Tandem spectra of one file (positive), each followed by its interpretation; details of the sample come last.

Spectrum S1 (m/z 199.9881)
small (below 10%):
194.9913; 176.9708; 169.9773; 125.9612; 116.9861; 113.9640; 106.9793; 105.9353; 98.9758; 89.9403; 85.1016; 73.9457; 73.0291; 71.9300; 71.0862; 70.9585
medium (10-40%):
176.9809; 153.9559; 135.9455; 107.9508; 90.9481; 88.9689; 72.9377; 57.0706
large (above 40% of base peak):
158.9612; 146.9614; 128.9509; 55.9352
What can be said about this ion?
Reads as inorganic or metal-containing ion. RT 0.6 min.

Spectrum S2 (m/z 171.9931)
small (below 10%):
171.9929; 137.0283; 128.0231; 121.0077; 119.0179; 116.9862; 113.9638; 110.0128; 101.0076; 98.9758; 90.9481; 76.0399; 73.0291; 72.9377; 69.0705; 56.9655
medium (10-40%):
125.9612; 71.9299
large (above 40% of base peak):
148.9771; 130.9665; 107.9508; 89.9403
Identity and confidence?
Reads as inorganic or metal-containing ion. RT 0.7 min.

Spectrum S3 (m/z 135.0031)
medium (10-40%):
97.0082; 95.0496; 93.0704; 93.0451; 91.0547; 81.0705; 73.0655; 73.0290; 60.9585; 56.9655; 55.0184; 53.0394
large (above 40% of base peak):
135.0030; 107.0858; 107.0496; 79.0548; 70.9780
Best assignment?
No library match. No formula scored well. RT 0.7 min.

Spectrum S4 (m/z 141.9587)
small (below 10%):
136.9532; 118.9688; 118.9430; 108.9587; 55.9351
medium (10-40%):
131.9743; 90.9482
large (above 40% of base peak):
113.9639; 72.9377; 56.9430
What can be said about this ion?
Reads as inorganic or metal-containing ion. RT 0.7 min.

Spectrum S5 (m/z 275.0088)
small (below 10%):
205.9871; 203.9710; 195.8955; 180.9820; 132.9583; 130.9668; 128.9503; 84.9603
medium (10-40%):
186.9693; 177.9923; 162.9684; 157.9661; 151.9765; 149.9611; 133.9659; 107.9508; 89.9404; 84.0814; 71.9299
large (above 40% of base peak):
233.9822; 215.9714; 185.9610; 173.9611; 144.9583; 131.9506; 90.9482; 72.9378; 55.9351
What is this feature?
Reads as inorganic or metal-containing ion. RT 0.8 min.

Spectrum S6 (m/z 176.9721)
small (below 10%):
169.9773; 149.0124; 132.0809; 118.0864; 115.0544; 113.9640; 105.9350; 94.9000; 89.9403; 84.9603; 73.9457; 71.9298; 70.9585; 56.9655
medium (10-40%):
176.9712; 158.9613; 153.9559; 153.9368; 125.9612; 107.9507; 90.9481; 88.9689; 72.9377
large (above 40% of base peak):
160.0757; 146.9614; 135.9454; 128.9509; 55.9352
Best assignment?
Reads as inorganic or metal-containing ion. RT 0.7 min.

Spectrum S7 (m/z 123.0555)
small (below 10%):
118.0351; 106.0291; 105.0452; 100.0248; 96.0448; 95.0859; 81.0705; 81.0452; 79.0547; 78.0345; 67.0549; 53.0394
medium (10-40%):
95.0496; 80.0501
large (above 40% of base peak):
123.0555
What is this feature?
Ion formula C6H7N2O+; adduct and structure open. RT 0.6 min.

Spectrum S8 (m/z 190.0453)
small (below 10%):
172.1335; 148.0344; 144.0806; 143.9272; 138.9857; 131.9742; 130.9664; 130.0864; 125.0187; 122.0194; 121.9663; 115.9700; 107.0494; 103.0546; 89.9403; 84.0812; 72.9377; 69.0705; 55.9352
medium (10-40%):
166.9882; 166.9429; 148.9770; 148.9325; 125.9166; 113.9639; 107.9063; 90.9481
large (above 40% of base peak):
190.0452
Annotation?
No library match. No formula scored well. Small ions: 103.0546 C8H7+. RT 0.7 min.

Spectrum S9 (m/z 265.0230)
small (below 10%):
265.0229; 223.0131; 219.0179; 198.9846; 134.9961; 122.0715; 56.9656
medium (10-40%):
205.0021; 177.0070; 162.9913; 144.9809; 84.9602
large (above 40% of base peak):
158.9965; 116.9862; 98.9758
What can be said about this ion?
Probably not a sample metabolite as such: calcium adduct ion, CaC7H13O8+. RT 0.6 min.

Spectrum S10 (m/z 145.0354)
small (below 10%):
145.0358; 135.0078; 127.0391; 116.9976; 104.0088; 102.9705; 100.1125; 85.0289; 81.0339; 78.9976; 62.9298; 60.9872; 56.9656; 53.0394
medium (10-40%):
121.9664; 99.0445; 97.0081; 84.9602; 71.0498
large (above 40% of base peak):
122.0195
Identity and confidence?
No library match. No formula scored well. RT 0.6 min.

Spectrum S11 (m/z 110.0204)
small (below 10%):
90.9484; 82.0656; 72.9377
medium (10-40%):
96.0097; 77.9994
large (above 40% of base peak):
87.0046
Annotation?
Probably not a sample metabolite as such: magnesium adduct ion, MgC2H4N3O+. A better scan would help confirm this. RT 0.7 min.

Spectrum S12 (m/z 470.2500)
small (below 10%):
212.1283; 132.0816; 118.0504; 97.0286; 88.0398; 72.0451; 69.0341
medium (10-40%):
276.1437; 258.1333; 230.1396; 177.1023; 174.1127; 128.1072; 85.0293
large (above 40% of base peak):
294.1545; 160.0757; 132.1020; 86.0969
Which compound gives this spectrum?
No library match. Tentative formulas, best first: C22H36N3O8+ (93% of fragment height). Small ions: 86.0969 C5H12N+, 85.0293 C4H5O2+. Possible markers: 86.0969 (leucine or isoleucine immonium). RT 0.6 min.

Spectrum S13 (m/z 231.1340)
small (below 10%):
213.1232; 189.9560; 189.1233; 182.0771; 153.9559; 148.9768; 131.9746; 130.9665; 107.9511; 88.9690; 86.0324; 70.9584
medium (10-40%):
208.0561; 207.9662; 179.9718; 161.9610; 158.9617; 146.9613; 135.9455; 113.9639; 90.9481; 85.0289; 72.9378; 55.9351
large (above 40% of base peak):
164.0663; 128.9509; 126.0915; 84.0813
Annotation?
Likely N,N'-Diacetyl-lysine, CC(=O)NCCCCC(NC(C)=O)C(=O)O (C10H18N2O4, [M+H]+). Some main peaks are unassigned, so the spectrum may be mixed. RT 0.8 min.

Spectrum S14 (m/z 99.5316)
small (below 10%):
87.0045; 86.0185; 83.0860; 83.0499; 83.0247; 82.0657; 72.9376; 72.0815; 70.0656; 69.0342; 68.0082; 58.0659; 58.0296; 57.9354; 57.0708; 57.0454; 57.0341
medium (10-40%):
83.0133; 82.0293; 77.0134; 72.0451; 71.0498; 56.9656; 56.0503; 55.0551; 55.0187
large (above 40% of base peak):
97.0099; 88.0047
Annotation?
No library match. No formula scored well. RT 0.7 min.

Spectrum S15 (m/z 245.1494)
small (below 10%):
135.9454; 68.0501 [C4H6N+]; 55.9352
medium (10-40%):
245.1495 [C11H21N2O4+ (precursor)]; 86.0606 [C4H8NO+]
large (above 40% of base peak):
132.0657 [C5H10NO3+]; 86.0969 [C5H12N+]
What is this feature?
Likely CC(C)CC(N)C(=O)N1CC(O)CC1C(=O)O or a close isomer (C11H20N2O4, [M+H]+). RT 0.6 min.
Possible structures for C11H20N2O4 [M+H]+ (probability): CC(C)CC(N)C(=O)N1CC(O)CC1C(=O)O: 0.70; isoleucyl-hydroxyproline, CCC(C)C(N)C(=O)N1CC(O)CC1C(=O)O: 0.13; not listed: 0.17

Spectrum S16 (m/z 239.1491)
small (below 10%):
220.9695; 215.9731; 215.9363; 205.9279; 203.9112; 197.9613; 192.9211; 188.9247; 184.9696; 177.1123 [C8H17O4+ (piece *CCOCCOCCOCCO)]; 171.9221; 170.9139; 153.9108; 151.0966; 117.9595; 113.9641; 95.0860 [C7H11+]; 84.9601; 81.0704; 69.9033
medium (10-40%):
239.1479 [C10H23O6+ (precursor)]; 233.9216; 215.9118; 187.9170; 185.9008; 133.0861 [C6H13O3+ (piece *CCOCCOCCO)]; 55.9352
large (above 40% of base peak):
89.0602 [C4H9O2+ (piece *CCOCCO)]
What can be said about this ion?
Likely pentaethylene glycol, OCCOCCOCCOCCOCCO (C10H22O6, [M+H]+). Likely class: Organooxygen compounds. RT 0.8 min.
Possible structures for C10H22O6 [M+H]+ (probability): pentaethylene glycol, OCCOCCOCCOCCOCCO: 0.79; not listed: 0.21

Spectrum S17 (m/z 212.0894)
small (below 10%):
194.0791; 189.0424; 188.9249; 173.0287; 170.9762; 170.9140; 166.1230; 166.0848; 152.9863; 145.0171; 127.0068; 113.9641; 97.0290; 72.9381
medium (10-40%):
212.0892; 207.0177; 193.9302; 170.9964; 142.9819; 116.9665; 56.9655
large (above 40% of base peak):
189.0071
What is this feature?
Ion formula C8H15NNaO4+; adduct and structure open. This ion alone may not settle the call. Some main peaks are unassigned, so the spectrum may be mixed. RT 0.6 min.

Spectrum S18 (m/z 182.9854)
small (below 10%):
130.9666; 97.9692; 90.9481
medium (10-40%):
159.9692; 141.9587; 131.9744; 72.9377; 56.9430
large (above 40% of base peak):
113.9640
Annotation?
Reads as inorganic or metal-containing ion. RT 0.7 min.

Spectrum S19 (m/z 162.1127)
small (below 10%):
143.9967; 140.0021; 138.9860; 132.9672; 121.0191; 119.0178; 117.9801; 116.9853; 116.9723; 115.9709; 115.9637; 114.9564; 113.9639; 110.0126; 102.9706; 98.9759; 98.9617; 79.9494; 73.0290 [C3H5O2+]; 57.0342 [C3H5O+]; 56.9655
medium (10-40%):
139.0294; 103.0394 [C4H7O3+]; 102.0918 [C5H12NO+]; 85.0289 [C4H5O2+]; 84.9602; 60.0815 [C3H10N+]
large (above 40% of base peak):
162.1125 [C7H16NO3+ (precursor)]
Identity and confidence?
Ion formula C7H16NO3+; adduct and structure open. A better scan would help confirm this. RT 0.7 min.

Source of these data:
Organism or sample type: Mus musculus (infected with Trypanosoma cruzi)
MS platform: Q Exactive
Study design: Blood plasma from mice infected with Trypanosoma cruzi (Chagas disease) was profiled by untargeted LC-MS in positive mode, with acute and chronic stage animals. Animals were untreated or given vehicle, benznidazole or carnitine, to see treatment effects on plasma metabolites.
Sample: method: polar C18, positive mode, Q Exactive; material: blood plasma; extract: methanol (100%); treatment: untreated; latitude and longitude as deposited: 35.19 N, 97.44 W; health: acute Chagas disease
Title: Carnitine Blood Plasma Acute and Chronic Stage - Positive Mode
